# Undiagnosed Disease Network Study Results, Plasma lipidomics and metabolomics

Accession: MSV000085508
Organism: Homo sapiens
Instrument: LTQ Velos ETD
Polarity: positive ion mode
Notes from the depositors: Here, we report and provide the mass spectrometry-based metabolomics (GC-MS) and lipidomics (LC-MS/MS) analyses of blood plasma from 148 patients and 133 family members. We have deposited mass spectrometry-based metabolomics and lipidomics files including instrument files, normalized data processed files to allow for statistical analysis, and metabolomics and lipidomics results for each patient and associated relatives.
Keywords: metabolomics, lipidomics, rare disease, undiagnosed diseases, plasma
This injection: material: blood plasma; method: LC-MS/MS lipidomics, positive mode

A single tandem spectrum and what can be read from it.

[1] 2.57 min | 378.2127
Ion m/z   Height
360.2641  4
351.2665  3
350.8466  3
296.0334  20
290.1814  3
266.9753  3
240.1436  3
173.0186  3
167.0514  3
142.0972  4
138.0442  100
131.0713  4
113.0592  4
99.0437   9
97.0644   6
Ion formula probably C17H32NO8+. This ion alone may not settle the call.
